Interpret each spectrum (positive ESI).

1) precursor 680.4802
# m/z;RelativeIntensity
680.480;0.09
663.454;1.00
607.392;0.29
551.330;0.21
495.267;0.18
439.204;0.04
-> [M+NH4]+ of C42H63O4P, probably Tris(2,4-di-tert-butylphenyl)phosphate, CC(C)(C)c1ccc(OP(=O)(Oc2ccc(C(C)(C)C)cc2C(C)(C)C)Oc2ccc(C(C)(C)C)cc2C(C)(C)C)c(C(C)(C)C)c1. Confidence 0.73. Retention 7.7 min.
Structure candidates for C42H63O4P [M+NH4]+, most likely first: Tris(2,4-di-tert-butylphenyl)phosphate, CC(C)(C)c1ccc(OP(=O)(Oc2ccc(C(C)(C)C)cc2C(C)(C)C)Oc2ccc(C(C)(C)C)cc2C(C)(C)C)c(C(C)(C)C)c1 (73%); tris(3,5-ditert-butylphenyl) phosphate, CC(C)(C)c1cc(OP(=O)(Oc2cc(C(C)(C)C)cc(C(C)(C)C)c2)Oc2cc(C(C)(C)C)cc(C(C)(C)C)c2)cc(C(C)(C)C)c1 (4%); something else (23%)
Peak assignments: m/z 680.480 precursor; m/z 663.454 C42H64O4P+ loss of NH3; m/z 607.392 C38H56O4P+ loss of C4H11N; m/z 551.330 C34H48O4P+; m/z 495.267 C30H40O4P+; m/z 439.204 C26H32O4P+

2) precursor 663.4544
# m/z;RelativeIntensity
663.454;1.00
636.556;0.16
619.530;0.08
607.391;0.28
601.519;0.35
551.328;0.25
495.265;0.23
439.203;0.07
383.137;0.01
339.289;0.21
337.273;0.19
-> Likely formula C42H63O4P ([M+H]+, ion C42H64O4P+). Retention 7.7 min.

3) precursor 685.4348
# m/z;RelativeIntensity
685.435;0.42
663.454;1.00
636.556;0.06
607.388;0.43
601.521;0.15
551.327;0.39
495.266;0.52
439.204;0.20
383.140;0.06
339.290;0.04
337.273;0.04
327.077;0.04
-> Composition C42H63NaO4P+; not identified further. Confidence 0.99. Retention 7.7 min.
Peak assignments: m/z 685.435 precursor; m/z 607.388 C36H57NaO4P+ loss of C6H6

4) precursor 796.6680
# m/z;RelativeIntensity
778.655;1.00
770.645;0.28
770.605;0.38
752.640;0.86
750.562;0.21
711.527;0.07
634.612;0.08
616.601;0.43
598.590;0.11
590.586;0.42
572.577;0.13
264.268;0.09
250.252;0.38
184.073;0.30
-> Best ion formula, uncertain: C47H90NO8+. A better scan would help confirm this. Confidence 0.77. Retention 7.7 min.
Peak assignments: m/z 778.655 C47H88NO7+ loss of H2O; m/z 752.640 C45H86NO7+ loss of C2H4O; m/z 634.612 C41H80NO3+; m/z 616.601 C41H78NO2+; m/z 590.586 C39H76NO2+; m/z 572.577 C39H74NO+; m/z 264.268 C18H34N+; m/z 250.252 C17H32N+; m/z 184.073 C9H12O4+•

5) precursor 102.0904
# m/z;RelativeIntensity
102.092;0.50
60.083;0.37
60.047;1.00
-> Best ion formula, uncertain: C5H12NO+. Retention 7.8 min.

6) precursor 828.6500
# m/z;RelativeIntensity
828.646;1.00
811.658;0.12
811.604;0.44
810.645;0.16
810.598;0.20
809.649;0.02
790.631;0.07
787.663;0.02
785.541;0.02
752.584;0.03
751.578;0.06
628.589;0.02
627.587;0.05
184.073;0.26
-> Best ion formula, uncertain: C47H91NO8P+. Retention 7.9 min.

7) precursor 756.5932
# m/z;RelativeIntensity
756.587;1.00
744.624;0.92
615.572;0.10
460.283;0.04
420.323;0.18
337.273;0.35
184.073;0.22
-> Composition C43H83NO7P+; not identified further. Retention 8.0 min.

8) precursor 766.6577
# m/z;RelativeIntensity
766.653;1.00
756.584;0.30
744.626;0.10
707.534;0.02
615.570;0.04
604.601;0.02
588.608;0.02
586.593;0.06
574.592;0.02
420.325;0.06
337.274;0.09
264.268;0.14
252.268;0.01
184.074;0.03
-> Best ion formula, uncertain: C46H88NO7+. Retention 8.0 min.

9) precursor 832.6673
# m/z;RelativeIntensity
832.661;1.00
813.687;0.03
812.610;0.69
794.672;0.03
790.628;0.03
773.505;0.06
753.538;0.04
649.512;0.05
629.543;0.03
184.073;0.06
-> Composition C48H91NNaO8+; not identified further. Another ion of the same compound would help confirm this. Retention 8.0 min.

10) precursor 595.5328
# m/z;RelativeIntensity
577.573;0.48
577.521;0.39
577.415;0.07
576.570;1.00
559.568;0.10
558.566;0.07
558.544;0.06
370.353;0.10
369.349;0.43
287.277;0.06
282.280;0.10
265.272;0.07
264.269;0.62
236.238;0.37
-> Best ion formula, uncertain: C37H71O5+. A better scan would help confirm this. Some main peaks are unassigned, so the spectrum may be mixed. Retention 8.1 min.

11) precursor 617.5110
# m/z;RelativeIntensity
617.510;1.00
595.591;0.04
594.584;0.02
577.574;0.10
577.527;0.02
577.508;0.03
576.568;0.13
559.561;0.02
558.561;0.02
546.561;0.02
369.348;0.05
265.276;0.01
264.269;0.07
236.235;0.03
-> Best ion formula, uncertain: C37H70NaO5+. Retention 8.1 min.

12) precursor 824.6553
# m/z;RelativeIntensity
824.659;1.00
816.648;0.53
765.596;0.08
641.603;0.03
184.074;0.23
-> Best ion formula, uncertain: C48H91NO7P+. Retention 8.1 min.

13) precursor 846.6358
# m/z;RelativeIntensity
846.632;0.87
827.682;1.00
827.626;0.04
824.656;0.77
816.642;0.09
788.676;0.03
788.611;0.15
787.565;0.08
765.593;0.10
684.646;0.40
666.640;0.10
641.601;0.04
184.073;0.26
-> Best ion formula, uncertain: C48H90NNaO7P+. A better scan would help confirm this. Retention 8.1 min.

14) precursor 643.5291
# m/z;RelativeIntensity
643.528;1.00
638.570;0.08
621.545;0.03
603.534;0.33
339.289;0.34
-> Best ion formula, uncertain: C39H72NaO5+. Retention 8.1 min.

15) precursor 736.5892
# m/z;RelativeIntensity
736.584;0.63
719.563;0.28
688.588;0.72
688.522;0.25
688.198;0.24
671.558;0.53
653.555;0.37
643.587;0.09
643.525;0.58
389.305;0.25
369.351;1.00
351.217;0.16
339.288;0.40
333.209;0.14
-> Best ion formula, uncertain: C47H78NO5+. Confidence 0.53. Retention 8.1 min.
Peak assignments: m/z 736.584 precursor; m/z 719.563 C47H75O5+ loss of NH3; m/z 671.558 C43H75O5+ loss of C4H3N; m/z 643.525 C41H71O5+ loss of C6H7N; m/z 389.305 C25H41O3+; m/z 369.351 C27H45+; m/z 351.217 C20H31O5+; m/z 339.288 C21H39O3+

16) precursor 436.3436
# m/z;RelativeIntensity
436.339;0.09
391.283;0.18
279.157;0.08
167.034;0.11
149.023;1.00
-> Likely formula C26H42O4 ([M+NH4]+, ion C26H46NO4+). Class: Benzene and substituted derivatives. A better scan would help confirm this. Confidence 0.83. Retention 8.1 min.
Peak assignments: m/z 436.339 precursor; m/z 391.283 C24H39O4+ loss of C2H7N; m/z 279.157 C16H23O4+; m/z 167.034 C8H7O4+; m/z 149.023 C8H5O3+

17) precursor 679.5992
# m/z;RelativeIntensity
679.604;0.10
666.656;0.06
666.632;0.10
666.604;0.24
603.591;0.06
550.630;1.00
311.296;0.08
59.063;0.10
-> Likely inorganic or metal-containing ion. Confidence 0.80. Retention 8.1 min.

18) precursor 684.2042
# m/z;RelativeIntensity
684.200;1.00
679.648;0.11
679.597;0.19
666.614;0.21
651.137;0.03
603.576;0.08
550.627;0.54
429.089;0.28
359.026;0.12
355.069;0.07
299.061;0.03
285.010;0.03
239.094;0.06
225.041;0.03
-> Likely siloxane background ion. A better scan would help confirm this. Confidence 0.93. Retention 8.1 min.

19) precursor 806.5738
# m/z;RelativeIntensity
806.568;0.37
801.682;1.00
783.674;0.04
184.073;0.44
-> Best ion formula, uncertain: C46H81NO8P+. Some main peaks are unassigned, so the spectrum may be mixed. Retention 8.2 min.

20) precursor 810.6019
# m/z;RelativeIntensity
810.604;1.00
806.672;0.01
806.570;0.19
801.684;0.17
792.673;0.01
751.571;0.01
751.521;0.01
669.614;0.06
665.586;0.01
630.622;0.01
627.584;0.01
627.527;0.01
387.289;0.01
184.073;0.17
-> Composition C46H85NO8P+; not identified further. Retention 8.2 min.

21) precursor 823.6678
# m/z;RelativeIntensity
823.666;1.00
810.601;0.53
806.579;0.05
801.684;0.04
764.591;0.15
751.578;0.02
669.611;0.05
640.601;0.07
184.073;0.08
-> Composition C46H93N2NaO6P+; not identified further. Retention 8.2 min.

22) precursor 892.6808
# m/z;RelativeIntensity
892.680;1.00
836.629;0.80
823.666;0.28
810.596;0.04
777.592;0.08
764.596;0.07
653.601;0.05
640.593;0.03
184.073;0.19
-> Best ion formula, uncertain: C52H95NO8P+. A better scan would help confirm this. Retention 8.2 min.

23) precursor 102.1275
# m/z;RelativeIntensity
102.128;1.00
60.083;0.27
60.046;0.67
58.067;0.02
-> Best ion formula, uncertain: C6H16N+. Retention 8.2 min.

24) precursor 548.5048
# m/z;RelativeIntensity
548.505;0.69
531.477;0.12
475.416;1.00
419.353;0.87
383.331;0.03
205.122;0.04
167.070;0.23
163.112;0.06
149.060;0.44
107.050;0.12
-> [M+NH4]+ of C35H62O3; probably Irganox 1076, CCCCCCCCCCCCCCCCCCOC(=O)CCc1cc(C(C)(C)C)c(O)c(C(C)(C)C)c1 or a near isomer. Confidence 0.77. Retention 8.2 min.
Structure candidates for C35H62O3 [M+NH4]+, most likely first: Irganox 1076, CCCCCCCCCCCCCCCCCCOC(=O)CCc1cc(C(C)(C)C)c(O)c(C(C)(C)C)c1 (77%); octadecyl 3-(2,3-ditert-butyl-4-hydroxyphenyl)propanoate, CCCCCCCCCCCCCCCCCCOC(=O)CCc1ccc(O)c(C(C)(C)C)c1C(C)(C)C (3%); something else (20%)
Peak assignments: m/z 548.505 precursor; m/z 531.477 C35H63O3+ loss of NH3; m/z 475.416 C31H55O3+ loss of C4H11N; m/z 419.353 C27H47O3+; m/z 167.070 C9H11O3+; m/z 163.112 C11H15O+; m/z 149.060 C9H9O2+; m/z 107.050 C7H7O+

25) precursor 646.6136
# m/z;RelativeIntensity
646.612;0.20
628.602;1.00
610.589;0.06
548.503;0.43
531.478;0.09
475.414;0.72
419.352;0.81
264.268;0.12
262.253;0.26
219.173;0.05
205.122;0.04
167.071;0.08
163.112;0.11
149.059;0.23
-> Best ion formula, uncertain: C42H80NO3+. Confidence 0.88. Retention 8.2 min.
Peak assignments: m/z 646.612 precursor; m/z 628.602 C42H78NO2+ loss of H2O; m/z 610.589 C42H76NO+ loss of 2 H2O; m/z 548.503 C35H66NO3+ loss of C7H14; m/z 531.478 C35H63O3+; m/z 475.414 C31H55O3+; m/z 419.352 C27H47O3+; m/z 264.268 C18H34N+; m/z 262.253 C18H32N+; m/z 219.173 C15H23O+; m/z 167.071 C9H11O3+; m/z 163.112 C11H15O+; m/z 149.059 C9H9O2+

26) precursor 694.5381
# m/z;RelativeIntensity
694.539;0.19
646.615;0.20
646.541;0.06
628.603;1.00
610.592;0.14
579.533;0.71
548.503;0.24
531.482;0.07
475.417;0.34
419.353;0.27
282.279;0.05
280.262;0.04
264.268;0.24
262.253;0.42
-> Best ion formula, uncertain: C37H77NO8P+. A better scan would help confirm this. Retention 8.2 min.

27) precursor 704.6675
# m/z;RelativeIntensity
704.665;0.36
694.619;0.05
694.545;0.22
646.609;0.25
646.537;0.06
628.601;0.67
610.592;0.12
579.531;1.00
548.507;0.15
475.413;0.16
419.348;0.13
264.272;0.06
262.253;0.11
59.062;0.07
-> By mass alone: 59.062 C2H7N2+. Ranked ion formulas (unconfirmed): C44H86N3O3+ (74% of fragment height). Retention 8.2 min.

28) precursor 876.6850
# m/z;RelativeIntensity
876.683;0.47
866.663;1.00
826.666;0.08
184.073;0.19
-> Best ion formula, uncertain: C52H95NO7P+. Some main peaks are unassigned, so the spectrum may be mixed. Retention 8.2 min.

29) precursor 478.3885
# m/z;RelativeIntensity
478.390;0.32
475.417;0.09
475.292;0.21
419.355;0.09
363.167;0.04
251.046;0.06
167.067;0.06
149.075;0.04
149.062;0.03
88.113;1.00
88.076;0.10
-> Best ion formula, uncertain: C29H52NO4+. A better scan would help confirm this. Confidence 0.77. Retention 8.2 min.
Peak assignments: m/z 478.390 precursor; m/z 419.355 C27H47O3+ loss of C2H5NO; m/z 88.113 C5H14N+; m/z 88.076 C4H10NO+

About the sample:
Organism: Mus musculus
This injection: material: plasma; treatment: maternal control diet plus BPA; time: 10 months
Title: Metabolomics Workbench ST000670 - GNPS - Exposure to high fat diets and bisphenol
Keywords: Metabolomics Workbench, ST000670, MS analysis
